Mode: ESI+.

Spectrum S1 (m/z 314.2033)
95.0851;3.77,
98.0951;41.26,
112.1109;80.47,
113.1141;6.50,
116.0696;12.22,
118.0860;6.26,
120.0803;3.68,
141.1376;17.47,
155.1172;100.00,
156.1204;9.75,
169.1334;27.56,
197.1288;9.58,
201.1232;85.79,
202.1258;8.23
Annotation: Likely formula C15H27N3O4 ([M+H]+, ion C15H28N3O4+). Estimated probability 0.71. It comes off at 4.4 min.
Assigned peaks: 201.1232: C9H17N2O3+; 197.1288: C10H17N2O2+; 169.1334: C9H17N2O+; 155.1172: C8H15N2O+; 141.1376: C8H17N2+; 118.0860: C5H12NO2+; 116.0696: C5H10NO2+; 112.1109: C7H14N+; 98.0951: C6H12N+

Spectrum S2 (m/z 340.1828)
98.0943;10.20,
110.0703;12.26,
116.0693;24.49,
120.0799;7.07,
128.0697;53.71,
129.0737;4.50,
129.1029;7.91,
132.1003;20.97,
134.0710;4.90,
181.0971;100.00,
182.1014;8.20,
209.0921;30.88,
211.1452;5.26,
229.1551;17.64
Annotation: Fragments with one fitting formula: 116.0693 C5H10NO2+, 98.0943 C6H12N+. Candidate ion formulas, none certain: C16H26N3O5+ 0.13. It comes off at 4.4 min.

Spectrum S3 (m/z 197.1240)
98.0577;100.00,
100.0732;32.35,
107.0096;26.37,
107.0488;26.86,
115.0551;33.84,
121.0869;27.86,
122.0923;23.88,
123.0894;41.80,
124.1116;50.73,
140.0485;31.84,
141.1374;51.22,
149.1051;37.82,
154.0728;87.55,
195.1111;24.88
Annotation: Mass differences fit C2H5NO2 to 122.0923. Fragments with one fitting formula: 141.1374 C8H17N2+. It comes off at 4.4 min.

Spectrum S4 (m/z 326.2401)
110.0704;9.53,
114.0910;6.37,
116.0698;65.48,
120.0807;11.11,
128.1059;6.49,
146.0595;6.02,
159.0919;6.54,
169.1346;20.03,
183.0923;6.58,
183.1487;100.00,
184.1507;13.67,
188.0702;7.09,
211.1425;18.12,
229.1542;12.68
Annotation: Fragments with one fitting formula: 116.0698 C5H10NO2+. Candidate ion formulas, none certain: C17H32N3O3+ 0.17. It comes off at 4.4 min.

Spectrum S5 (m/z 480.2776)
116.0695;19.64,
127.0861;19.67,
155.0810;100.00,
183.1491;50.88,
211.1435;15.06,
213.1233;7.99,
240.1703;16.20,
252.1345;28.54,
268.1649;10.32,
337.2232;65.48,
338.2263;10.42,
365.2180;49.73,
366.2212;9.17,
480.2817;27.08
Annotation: Tentatively CCC(C)C(NC(=O)C1CCCN1C(=O)CNC(=O)C1CCCN1)C(=O)N1CCCC1C(=O)O or a related isomer (C23H37N5O6, [M+H]+). Estimated probability 0.52. It comes off at 4.5 min.
Assigned peaks: 480.2817: C23H38N5O6+ precursor; 365.2180: C18H29N4O4+; 240.1703: C12H22N3O2+; 213.1233: C10H17N2O3+; 211.1435: C11H19N2O2+; 183.1491: C10H19N2O+; 155.0810: C7H11N2O2+; 127.0861: C6H11N2O+; 116.0695: C5H10NO2+
Possible structures for C23H37N5O6 [M+H]+ (probability): CCC(C)C(NC(=O)C1CCCN1C(=O)CNC(=O)C1CCCN1)C(=O)N1CCCC1C(=O)O, p=0.35; CC(C)CC(NC(=O)C1CCCN1C(=O)CNC(=O)C1CCCN1)C(=O)N1CCCC1C(=O)O (in silico), p=0.04; other, p=0.61

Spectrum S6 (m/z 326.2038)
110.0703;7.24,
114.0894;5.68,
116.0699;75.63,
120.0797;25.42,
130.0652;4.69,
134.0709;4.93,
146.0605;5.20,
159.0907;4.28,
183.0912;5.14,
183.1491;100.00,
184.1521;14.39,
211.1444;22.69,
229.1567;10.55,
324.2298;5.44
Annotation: Likely formula C16H27N3O4 ([M+H]+, ion C16H28N3O4+). Estimated probability 0.79. It comes off at 4.5 min.
Assigned peaks: 211.1444: C11H19N2O2+; 183.1491: C10H19N2O+; 159.0907: C10H11N2+; 146.0605: C9H8NO+; 134.0709: C7H8N3+; 130.0652: C9H8N+; 120.0797: C8H10N+; 116.0699: C5H10NO2+; 114.0894: C6H12NO+; 110.0703: C5H8N3+

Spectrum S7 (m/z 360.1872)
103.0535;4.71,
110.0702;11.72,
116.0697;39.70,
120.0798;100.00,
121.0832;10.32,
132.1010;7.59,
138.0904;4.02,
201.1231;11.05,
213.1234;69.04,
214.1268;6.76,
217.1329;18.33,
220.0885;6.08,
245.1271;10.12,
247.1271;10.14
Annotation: [M+H]+ of C19H25N3O4; probably Phe-Pro-Pro, NC(Cc1ccccc1)C(=O)N1CCCC1C(=O)N1CCCC1C(=O)O or a near isomer. Estimated probability 0.73. It comes off at 4.5 min.
Assigned peaks: 245.1271: C14H17N2O2+; 217.1329: C13H17N2O+; 213.1234: C10H17N2O3+; 201.1231: C9H17N2O3+; 138.0904: C8H12NO+; 132.1010: C6H14NO2+; 120.0798: C8H10N+; 116.0697: C5H10NO2+; 110.0702: C5H8N3+; 103.0535: C8H7+
Possible structures for C19H25N3O4 [M+H]+ (probability): Phe-Pro-Pro, NC(Cc1ccccc1)C(=O)N1CCCC1C(=O)N1CCCC1C(=O)O, p=0.73; other, p=0.27

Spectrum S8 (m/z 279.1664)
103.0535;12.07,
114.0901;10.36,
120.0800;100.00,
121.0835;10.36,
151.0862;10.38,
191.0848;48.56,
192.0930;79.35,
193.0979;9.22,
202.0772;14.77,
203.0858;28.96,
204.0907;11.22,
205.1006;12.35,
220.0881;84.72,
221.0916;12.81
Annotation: Best ion formula, uncertain: C15H23N2O3+. A better scan would help confirm this. It comes off at 4.6 min.

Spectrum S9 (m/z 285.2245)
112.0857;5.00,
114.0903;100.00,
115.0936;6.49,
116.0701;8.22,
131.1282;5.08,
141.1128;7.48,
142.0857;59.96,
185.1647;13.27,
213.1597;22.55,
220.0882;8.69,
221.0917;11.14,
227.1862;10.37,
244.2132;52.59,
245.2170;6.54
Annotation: Fragments with one fitting formula: 131.1282 C5H15N4+. It comes off at 4.7 min.

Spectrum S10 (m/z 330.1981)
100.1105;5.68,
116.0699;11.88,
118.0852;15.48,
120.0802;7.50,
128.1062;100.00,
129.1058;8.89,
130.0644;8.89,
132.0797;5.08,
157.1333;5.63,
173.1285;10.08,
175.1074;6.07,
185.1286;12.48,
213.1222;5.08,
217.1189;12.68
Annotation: Best ion formula, uncertain: C15H28N3O5+. Estimated probability 0.56. It comes off at 4.7 min.
Assigned peaks: 213.1222: C10H17N2O3+; 185.1286: C9H17N2O2+; 175.1074: C7H15N2O3+; 173.1285: C8H17N2O2+; 157.1333: C8H17N2O+; 132.0797: C9H10N+; 130.0644: C9H8N+; 128.1062: C7H14NO+; 120.0802: C8H10N+; 118.0852: C5H12NO2+; 116.0699: C5H10NO2+; 100.1105: C6H14N+

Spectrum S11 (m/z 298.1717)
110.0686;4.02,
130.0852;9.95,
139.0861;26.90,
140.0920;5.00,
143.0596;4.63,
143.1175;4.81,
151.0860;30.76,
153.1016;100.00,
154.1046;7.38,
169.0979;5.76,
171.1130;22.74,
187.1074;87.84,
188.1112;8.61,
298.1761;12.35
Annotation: Candidate ion formulas, none certain: C14H24N3O4+ 0.26. It comes off at 4.7 min.

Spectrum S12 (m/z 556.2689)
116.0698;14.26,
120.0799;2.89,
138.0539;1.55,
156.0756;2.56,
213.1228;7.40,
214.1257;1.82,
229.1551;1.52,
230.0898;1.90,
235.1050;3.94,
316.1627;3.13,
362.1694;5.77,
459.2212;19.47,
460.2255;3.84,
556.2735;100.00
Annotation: Likely formula C26H39N5O7 ([M+Na]+, ion C26H39N5NaO7+). Estimated probability 0.79. It comes off at 4.8 min.
Assigned peaks: 556.2735: C26H39N5NaO7+ precursor; 138.0539: C7H8NO2+; 120.0799: C8H10N+; 116.0698: C5H10NO2+

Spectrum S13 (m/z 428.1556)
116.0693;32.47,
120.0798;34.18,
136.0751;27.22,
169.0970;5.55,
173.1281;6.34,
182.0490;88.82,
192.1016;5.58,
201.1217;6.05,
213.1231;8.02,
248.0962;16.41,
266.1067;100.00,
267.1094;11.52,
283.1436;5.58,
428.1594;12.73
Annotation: Likely formula C17H25N5O6S ([M+H]+, ion C17H26N5O6S+). Estimated probability 0.88. It comes off at 4.8 min.
Assigned peaks: 428.1594: C17H26N5O6S+ precursor; 266.1067: C11H16N5OS+; 248.0962: C11H14N5S+; 213.1231: C10H17N2O3+; 201.1217: C9H17N2O3+; 192.1016: C11H14NO2+; 173.1281: C8H17N2O2+; 169.0970: C8H13N2O2+; 136.0751: C8H10NO+; 120.0798: C8H10N+; 116.0693: C5H10NO2+
Possible structures for C17H25N5O6S [M+H]+ (probability): CSc1nc(NCC=C(C)COC2OC(CO)C(O)C(O)C2O)c2[nH]cnc2n1 (in silico), p=0.13; CSc1nc(NCC=C(C)CO)c2ncn(C3OC(CO)C(O)C(O)C3O)c2n1 (in silico), p=0.03; other, p=0.84

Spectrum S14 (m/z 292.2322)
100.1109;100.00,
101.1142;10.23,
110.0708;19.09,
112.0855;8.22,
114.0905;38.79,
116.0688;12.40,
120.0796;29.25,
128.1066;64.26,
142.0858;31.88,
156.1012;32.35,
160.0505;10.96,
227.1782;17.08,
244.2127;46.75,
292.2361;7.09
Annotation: Fragments with one fitting formula: 100.1109 C6H14N+. It comes off at 4.9 min.

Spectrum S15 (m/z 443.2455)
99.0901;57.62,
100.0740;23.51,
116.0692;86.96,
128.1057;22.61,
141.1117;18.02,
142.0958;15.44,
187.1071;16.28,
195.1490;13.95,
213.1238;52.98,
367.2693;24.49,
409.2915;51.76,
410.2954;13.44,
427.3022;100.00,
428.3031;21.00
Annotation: Fragments with one fitting formula: 116.0692 C5H10NO2+, 99.0901 C5H11N2+. It comes off at 4.9 min.

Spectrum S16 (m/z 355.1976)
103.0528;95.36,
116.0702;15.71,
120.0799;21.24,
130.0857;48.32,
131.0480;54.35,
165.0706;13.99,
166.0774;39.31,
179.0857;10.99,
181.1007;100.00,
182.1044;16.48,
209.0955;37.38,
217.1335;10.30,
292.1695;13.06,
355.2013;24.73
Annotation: Best ion formula, uncertain: C21H27N2O3+. Estimated probability 0.79. It comes off at 4.9 min.
Assigned peaks: 355.2013: C21H27N2O3+ precursor; 292.1695: C20H22NO+ (loss of CH5NO2); 217.1335: C13H17N2O+; 209.0955: C15H13O+; 181.1007: C14H13+; 179.0857: C14H11+; 165.0706: C13H9+; 131.0480: C9H7O+; 130.0857: C6H12NO2+; 120.0799: C8H10N+; 116.0702: C5H10NO2+; 103.0528: C8H7+

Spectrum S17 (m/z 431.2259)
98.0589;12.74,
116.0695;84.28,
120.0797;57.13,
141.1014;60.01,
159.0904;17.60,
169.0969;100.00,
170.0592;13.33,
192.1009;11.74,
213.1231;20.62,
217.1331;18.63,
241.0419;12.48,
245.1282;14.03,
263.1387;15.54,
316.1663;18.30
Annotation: Likely formula C22H30N4O5 ([M+H]+, ion C22H31N4O5+). Estimated probability 0.85. It comes off at 4.9 min.
Assigned peaks: 217.1331: C13H17N2O+; 213.1231: C10H17N2O3+; 192.1009: C11H14NO2+; 170.0592: C11H8NO+; 169.0969: C8H13N2O2+; 159.0904: C10H11N2+; 141.1014: C7H13N2O+; 120.0797: C8H10N+; 116.0695: C5H10NO2+; 98.0589: C5H8NO+
Possible structures for C22H30N4O5 [M+H]+ (probability): CC(N)C(=O)N1CCCC1C(=O)NC(Cc1ccccc1)C(=O)N1CCCC1C(=O)O (in silico), p=0.08; CC(NC(=O)C1CCCN1)C(=O)NC(Cc1ccccc1)C(=O)N1CCCC1C(=O)O (in silico), p=0.03; other, p=0.89

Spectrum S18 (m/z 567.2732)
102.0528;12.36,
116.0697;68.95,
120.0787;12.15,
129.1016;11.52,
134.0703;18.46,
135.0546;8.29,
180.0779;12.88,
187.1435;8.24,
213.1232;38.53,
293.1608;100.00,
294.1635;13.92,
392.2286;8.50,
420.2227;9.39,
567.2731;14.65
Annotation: Fragments with one fitting formula: 116.0697 C5H10NO2+, 102.0528 C4H8NO2+. It comes off at 4.9 min.

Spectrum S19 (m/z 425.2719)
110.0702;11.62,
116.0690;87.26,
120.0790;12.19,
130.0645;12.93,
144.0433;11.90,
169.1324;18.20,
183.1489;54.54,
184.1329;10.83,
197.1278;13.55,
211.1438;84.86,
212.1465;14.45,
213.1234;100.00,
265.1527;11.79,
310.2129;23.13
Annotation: Likely formula C21H36N4O5 ([M+H]+, ion C21H37N4O5+). Estimated probability 0.73. It comes off at 5.0 min.
Assigned peaks: 310.2129: C16H28N3O3+; 265.1527: C14H21N2O3+; 213.1234: C10H17N2O3+; 211.1438: C11H19N2O2+; 197.1278: C10H17N2O2+; 184.1329: C10H18NO2+; 183.1489: C10H19N2O+; 169.1324: C9H17N2O+; 144.0433: C9H6NO+; 130.0645: C9H8N+; 120.0790: C8H10N+; 116.0690: C5H10NO2+; 110.0702: C5H8N3+

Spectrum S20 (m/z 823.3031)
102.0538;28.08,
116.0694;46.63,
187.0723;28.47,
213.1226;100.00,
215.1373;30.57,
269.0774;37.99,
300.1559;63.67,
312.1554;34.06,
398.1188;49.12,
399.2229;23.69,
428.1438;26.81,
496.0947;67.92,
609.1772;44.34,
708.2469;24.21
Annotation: Fragments with one fitting formula: 116.0694 C5H10NO2+, 102.0538 C4H8NO2+. It comes off at 5.0 min.

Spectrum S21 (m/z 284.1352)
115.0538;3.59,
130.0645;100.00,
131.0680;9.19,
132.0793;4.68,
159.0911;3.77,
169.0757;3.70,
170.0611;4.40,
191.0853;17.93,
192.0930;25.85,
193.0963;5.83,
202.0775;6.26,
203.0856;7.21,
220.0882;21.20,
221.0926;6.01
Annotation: Reads as calcium adduct ion (CaC10H25N2O3Na+). Estimated probability 0.56. It comes off at 5.0 min.

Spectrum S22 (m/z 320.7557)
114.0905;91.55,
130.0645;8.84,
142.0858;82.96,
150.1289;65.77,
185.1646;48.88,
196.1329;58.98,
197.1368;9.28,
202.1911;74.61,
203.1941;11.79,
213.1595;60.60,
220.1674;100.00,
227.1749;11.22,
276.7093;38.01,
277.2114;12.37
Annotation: No annotation. It comes off at 5.1 min.

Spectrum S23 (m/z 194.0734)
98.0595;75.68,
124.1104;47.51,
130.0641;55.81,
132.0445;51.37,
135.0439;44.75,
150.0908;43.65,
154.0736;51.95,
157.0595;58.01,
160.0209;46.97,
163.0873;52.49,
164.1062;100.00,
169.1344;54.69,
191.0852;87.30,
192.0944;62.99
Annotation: No confident match or formula. It comes off at 5.1 min.

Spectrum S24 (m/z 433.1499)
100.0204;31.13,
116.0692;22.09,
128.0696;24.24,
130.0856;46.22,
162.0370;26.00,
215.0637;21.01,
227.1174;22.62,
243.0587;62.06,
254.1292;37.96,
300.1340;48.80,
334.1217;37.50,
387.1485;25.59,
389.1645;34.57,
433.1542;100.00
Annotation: Mass differences fit CH2O2 to 387.1485. Fragments with one fitting formula: 116.0692 C5H10NO2+. Candidate ion formulas, none certain: C20H25N4O5S+ 0.11. It comes off at 5.1 min.

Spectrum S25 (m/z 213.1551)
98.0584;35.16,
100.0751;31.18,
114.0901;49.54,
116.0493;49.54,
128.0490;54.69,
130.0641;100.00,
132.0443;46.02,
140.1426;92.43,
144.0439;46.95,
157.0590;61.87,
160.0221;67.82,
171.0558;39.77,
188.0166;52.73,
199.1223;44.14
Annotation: Fragments with one fitting formula: 140.1426 C9H18N+. It comes off at 5.1 min.

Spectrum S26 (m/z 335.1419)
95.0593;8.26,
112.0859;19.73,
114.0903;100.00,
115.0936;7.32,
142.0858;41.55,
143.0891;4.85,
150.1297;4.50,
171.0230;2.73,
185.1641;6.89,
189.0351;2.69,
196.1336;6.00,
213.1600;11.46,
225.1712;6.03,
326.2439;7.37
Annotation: Tentatively Lipoyllysine, NC(CCCCNC(=O)CCCCC1CCSS1)C(=O)O (C14H26N2O3S2, [M+H]+). A better scan would help confirm this. Estimated probability 0.62. It comes off at 5.1 min.
Assigned peaks: 213.1600: C11H21N2O2+; 196.1336: C11H18NO2+; 185.1641: C10H21N2O+; 142.0858: C7H12NO2+; 114.0903: C6H12NO+; 95.0593: C5H7N2+
Possible structures for C14H26N2O3S2 [M+H]+ (probability): Lipoyllysine, NC(CCCCNC(=O)CCCCC1CCSS1)C(=O)O, p=0.62; other, p=0.38

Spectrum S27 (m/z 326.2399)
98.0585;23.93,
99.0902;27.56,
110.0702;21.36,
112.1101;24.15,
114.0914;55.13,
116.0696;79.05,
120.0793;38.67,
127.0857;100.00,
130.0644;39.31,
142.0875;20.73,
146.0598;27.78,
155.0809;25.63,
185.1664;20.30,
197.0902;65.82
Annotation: Fragments with one fitting formula: 116.0696 C5H10NO2+, 112.1101 C7H14N+, 99.0902 C5H11N2+. Candidate ion formulas, none certain: C17H32N3O3+ 0.19. It comes off at 5.2 min.

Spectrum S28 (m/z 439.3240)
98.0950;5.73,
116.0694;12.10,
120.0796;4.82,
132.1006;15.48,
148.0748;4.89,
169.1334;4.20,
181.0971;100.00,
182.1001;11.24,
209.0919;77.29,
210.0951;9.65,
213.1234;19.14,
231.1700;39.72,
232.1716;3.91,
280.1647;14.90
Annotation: Fragments with one fitting formula: 116.0694 C5H10NO2+, 98.0950 C6H12N+. It comes off at 5.2 min.

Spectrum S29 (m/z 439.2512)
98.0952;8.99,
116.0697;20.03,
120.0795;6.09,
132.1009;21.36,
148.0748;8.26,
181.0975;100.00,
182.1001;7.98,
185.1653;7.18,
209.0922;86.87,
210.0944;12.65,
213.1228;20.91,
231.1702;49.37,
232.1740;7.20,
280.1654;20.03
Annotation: Best ion formula, uncertain: C21H35N4O6+. Estimated probability 0.79. It comes off at 5.2 min.
Assigned peaks: 231.1702: C11H23N2O3+; 213.1228: C10H17N2O3+; 209.0922: C10H13N2O3+; 185.1653: C10H21N2O+; 181.0975: C9H13N2O2+; 148.0748: C9H10NO+; 132.1009: C6H14NO2+; 120.0795: C8H10N+; 116.0697: C5H10NO2+; 98.0952: C6H12N+

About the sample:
Species: Photorhabdus or Xenorhabdus
MS platform: impact
Preparation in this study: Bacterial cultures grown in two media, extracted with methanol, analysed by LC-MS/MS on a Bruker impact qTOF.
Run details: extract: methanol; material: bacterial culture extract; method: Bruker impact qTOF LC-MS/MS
Data set: PhotoXeno Thai screen
Keywords: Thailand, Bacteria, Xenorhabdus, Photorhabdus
